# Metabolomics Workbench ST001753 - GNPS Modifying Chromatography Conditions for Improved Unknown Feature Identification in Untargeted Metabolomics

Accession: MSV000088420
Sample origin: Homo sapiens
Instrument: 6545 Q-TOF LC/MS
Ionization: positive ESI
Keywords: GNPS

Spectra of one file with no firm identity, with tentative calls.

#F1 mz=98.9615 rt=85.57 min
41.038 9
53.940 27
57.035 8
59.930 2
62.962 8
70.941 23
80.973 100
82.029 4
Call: Reads as inorganic or metal-containing ion.

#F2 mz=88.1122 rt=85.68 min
41.039 21 C3H5+
43.054 65 C3H7+
44.050 10 C2H6N+
46.066 100 C2H8N+
55.934 11
58.065 9 C3H8N+
59.930 8
60.081 16 C3H10N+
88.113 18 C5H14N+ (precursor)
Call: Ion C5H14N+, likely [M+H]+ of C5H13N; structure open. Likely class: Organonitrogen compounds.
Possible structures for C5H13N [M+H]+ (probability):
- N-ethylpropan-1-amine, CCCNCC (16%)
- N,N-dimethylpropan-1-amine, CCCN(C)C (8%)
- N-ethylpropan-2-amine, CCNC(C)C (4%)
- methanidyl-methyl-propan-2-ylazanium, [CH2-][NH+](C)C(C)C (3%)
- none of these (69%)

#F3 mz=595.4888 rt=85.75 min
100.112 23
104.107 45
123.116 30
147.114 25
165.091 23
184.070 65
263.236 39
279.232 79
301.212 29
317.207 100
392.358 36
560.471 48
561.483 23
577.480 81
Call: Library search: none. Formula: undetermined. Small ions: 165.091 C10H13O2+, 100.112 C6H14N+.

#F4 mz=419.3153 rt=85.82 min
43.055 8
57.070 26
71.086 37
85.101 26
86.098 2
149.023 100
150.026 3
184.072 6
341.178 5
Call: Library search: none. Formula: undetermined. Small ions: 149.023 C8H5O3+, 85.101 C6H13+, 57.070 C4H9+. Commonly read as 149.023 (phthalate), though other structures fit.

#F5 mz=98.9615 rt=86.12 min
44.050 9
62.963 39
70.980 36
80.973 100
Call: Reads as inorganic or metal-containing ion.

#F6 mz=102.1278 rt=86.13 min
41.045 2
44.050 18 C2H6N+
46.028 6
46.066 23 C2H8N+
56.051 4
57.935 23
58.066 100 C3H8N+
72.082 33 C4H10N+
74.096 41 C4H12N+
102.128 46 C6H16N+ (precursor)
Call: Likely Triethylamine, CCN(CC)CC (C6H15N, [M+H]+). Likely class: Organonitrogen compounds.
Possible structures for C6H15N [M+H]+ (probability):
- Triethylamine, CCN(CC)CC (79%)
- none of these (21%)

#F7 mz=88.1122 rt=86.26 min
41.039 53 C3H5+
43.055 39 C3H7+
43.967 3
46.066 100 C2H8N+
55.934 5
55.958 11
60.081 8 C3H10N+
72.936 2
88.112 7 C5H14N+ (precursor)
Call: Ion C5H14N+, likely [M+H]+ of C5H13N; structure open. Likely class: Organonitrogen compounds.
Possible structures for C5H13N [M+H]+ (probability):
- N-ethylpropan-1-amine, CCCNCC (16%)
- N,N-dimethylpropan-1-amine, CCCN(C)C (8%)
- N-ethylpropan-2-amine, CCNC(C)C (4%)
- methanidyl-methyl-propan-2-ylazanium, [CH2-][NH+](C)C(C)C (3%)
- none of these (69%)

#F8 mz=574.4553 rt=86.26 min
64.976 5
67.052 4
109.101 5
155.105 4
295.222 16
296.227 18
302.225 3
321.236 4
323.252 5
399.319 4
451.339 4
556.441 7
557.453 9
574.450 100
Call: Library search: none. Formula: undetermined. Small ions: 109.101 C8H13+.
